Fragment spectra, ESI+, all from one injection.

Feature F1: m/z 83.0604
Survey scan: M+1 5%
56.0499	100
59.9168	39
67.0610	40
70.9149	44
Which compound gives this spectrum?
Composition C4H7N2+; not identified further. May be an in-source fragment. Some main peaks are unassigned, so the spectrum may be mixed. It comes off at 12.4 min. CE 53.

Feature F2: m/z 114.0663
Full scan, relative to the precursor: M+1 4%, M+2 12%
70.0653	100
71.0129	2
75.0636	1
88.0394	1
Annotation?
Composition C4H8N3O+; not identified further. It comes off at 11.9 min. CE 53.

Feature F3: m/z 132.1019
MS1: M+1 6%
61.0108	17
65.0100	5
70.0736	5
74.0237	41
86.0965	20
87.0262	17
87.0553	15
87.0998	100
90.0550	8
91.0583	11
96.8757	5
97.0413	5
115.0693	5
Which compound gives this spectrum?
Ion C6H14NO2+, likely [M+H]+ of C6H13NO2; structure open. Some main peaks are unassigned, so the spectrum may be mixed. It comes off at 12.4 min. CE 53.

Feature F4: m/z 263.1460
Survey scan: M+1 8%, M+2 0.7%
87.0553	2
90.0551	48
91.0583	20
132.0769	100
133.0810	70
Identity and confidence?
Ion formula probably C8H19N6O4+. Class: Carboxylic acids and derivatives. It comes off at 11.2 min. CE 53.
Fragment ions: 90.0551 = C3H8NO2+ | 132.0769 = C4H10N3O2+

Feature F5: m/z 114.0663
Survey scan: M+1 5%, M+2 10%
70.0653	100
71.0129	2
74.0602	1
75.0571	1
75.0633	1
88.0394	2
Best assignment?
Composition C4H8N3O+; not identified further. It comes off at 12.3 min. CE 53.

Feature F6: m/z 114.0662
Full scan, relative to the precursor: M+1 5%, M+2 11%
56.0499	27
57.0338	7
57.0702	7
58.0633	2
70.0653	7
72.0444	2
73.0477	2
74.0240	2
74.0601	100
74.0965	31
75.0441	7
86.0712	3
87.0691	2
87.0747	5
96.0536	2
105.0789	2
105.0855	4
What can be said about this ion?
Composition C4H8N3O+; not identified further. A better scan would help confirm this. It comes off at 12.2 min. CE 53.
Fragment ions: 56.0499 = C3H6N+ loss of CH2N2O | 57.0338 = C3H5O+ loss of CH3N3 | 74.0601 = C3H8NO+ loss of CN2

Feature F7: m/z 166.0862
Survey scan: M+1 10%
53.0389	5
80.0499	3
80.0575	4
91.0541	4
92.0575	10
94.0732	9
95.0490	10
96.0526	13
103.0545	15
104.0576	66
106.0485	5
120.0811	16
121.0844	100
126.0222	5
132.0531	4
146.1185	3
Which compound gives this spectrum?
Composition C9H12NO2+; not identified further. Some main peaks are unassigned, so the spectrum may be mixed. It comes off at 12.4 min. CE 53.

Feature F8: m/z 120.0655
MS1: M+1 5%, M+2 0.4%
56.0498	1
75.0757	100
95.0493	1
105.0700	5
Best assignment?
Ion formula probably C4H10NO3+. Some main peaks are unassigned, so the spectrum may be mixed. It comes off at 11.2 min. CE 53.

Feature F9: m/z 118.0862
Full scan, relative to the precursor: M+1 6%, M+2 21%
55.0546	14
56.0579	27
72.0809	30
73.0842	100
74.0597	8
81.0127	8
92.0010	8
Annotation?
Composition C5H12NO2+; not identified further. Some main peaks are unassigned, so the spectrum may be mixed. It comes off at 12.3 min. CE 53.

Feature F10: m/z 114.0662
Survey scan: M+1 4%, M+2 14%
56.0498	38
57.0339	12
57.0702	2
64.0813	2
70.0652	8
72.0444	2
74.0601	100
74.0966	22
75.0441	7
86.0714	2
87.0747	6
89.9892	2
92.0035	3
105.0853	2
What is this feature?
Composition C4H8N3O+; not identified further. A better scan would help confirm this. It comes off at 11.8 min. CE 53.
Fragment ions: 56.0498 = C3H6N+ loss of CH2N2O | 57.0339 = C3H5O+ loss of CH3N3 | 74.0601 = C3H8NO+ loss of CN2

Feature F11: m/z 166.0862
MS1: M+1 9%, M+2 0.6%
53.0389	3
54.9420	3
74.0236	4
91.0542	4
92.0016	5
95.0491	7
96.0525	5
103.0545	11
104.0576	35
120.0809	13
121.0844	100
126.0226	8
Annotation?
Composition C9H12NO2+; not identified further. Some main peaks are unassigned, so the spectrum may be mixed. It comes off at 12.1 min. CE 53.

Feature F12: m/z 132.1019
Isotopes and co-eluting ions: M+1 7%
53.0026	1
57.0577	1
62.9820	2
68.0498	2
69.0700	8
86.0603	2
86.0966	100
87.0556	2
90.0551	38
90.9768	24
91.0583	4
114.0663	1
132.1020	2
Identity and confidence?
[M+H]+ of C6H13NO2; a weak lead is Leucine, CC(C)CC(N)C(=O)O or something close to it. Class: Carboxylic acids and derivatives. It comes off at 11.5 min. CE 53.
Candidates for C6H13NO2 [M+H]+, with the chance of each: Leucine, CC(C)CC(N)C(=O)O (54%) | Isoleucine, CCC(C)C(N)C(=O)O (6%) | none of these (40%)
Fragment ions: 69.0700 = C5H9+ loss of CH5NO2 | 86.0966 = C5H12N+ loss of CH2O2 | 90.0551 = C3H8NO2+ loss of C3H6 | 132.1020 = C6H14NO2+ (precursor)

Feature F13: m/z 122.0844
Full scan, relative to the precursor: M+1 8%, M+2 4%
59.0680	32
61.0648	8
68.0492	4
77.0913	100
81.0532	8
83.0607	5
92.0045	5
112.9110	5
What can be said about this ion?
By mass alone: 83.0607 C4H7N2+. It comes off at 12.4 min. CE 53.

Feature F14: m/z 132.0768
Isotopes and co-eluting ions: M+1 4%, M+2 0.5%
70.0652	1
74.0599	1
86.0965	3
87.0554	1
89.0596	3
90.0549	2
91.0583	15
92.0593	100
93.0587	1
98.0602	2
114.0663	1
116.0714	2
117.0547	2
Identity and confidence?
Composition C4H10N3O2+; not identified further. A better scan would help confirm this. It comes off at 11.2 min. CE 53.

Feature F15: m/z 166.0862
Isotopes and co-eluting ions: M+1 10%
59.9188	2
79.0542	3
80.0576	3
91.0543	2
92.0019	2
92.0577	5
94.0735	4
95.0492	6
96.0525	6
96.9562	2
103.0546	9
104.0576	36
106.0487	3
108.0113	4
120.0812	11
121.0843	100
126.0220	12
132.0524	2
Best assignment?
Composition C9H12NO2+; not identified further. Some main peaks are unassigned, so the spectrum may be mixed. It comes off at 11.3 min. CE 53.

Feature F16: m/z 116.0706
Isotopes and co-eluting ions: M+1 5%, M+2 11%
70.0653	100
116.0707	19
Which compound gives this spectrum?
Ion C5H10NO2+, likely [M+H]+ of C5H9NO2; structure open. A better scan would help confirm this. It comes off at 11.6 min. CE 53.
Candidates for C5H9NO2 [M+H]+, with the chance of each: Proline, O=C(O)C1CCCN1 (31%) | none of these (69%)
Fragment ions: 70.0653 = C4H8N+ loss of CH2O2 | 116.0707 = C5H10NO2+ (precursor)

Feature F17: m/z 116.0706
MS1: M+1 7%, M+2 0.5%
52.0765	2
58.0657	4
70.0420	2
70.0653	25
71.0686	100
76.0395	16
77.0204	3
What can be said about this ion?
Ion C5H10NO2+, likely [M+H]+ of C5H9NO2; structure open. Some main peaks are unassigned, so the spectrum may be mixed. It comes off at 11.4 min. CE 53.

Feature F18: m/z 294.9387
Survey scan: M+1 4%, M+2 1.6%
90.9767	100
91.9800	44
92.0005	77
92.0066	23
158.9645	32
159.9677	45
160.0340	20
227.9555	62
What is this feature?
Reads as inorganic or metal-containing ion. It comes off at 11.7 min. CE 53.

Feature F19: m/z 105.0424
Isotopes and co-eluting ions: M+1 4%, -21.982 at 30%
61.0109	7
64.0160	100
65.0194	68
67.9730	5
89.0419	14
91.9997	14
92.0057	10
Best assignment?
Composition C4H6N2Na+; not identified further. This ion alone may not settle the call. Some main peaks are unassigned, so the spectrum may be mixed. It comes off at 11.6 min. CE 53.

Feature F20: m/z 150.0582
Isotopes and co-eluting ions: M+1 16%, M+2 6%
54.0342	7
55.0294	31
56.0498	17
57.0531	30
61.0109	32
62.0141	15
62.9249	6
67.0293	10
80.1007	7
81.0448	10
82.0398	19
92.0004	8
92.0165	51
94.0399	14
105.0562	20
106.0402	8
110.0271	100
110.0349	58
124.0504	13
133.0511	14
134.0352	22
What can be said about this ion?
Ion formula probably C5H12NO2S+. A better scan would help confirm this. Some main peaks are unassigned, so the spectrum may be mixed. It comes off at 11.4 min. CE 53.

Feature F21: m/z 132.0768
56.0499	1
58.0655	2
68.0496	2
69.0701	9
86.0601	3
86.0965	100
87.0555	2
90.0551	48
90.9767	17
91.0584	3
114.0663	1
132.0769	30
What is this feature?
Composition C4H10N3O2+; not identified further. Some main peaks are unassigned, so the spectrum may be mixed. The spectrum may be mixed. It comes off at 11.5 min. CE 53.

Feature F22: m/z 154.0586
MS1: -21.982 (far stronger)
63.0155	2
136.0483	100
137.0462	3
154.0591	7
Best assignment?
Ion C4H9N3NaO2+, likely [M+Na]+ of C4H9N3O2; structure open. It comes off at 11.2 min. CE 53.
Candidates for C4H9N3O2 [M+Na]+, with the chance of each: Creatine, CN(CC(=O)O)C(=N)N (34%) | none of these (66%)
Fragment ions: 136.0483 = C4H7N3NaO+ loss of H2O | 154.0591 = C4H9N3NaO2+ (precursor)

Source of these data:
Instrument: Thermo Q Exactive Orbitrap
Study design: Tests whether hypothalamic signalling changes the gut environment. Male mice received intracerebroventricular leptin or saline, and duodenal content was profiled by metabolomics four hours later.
Run type: pooled QC
Run details: chromatography: HILIC; Merck SeQuant ZIC-HILIC (150 x 2.1 mm, 5 µm); material: Duodenum; treatment group: Quality Control; sample source: Quality Control
Dataset: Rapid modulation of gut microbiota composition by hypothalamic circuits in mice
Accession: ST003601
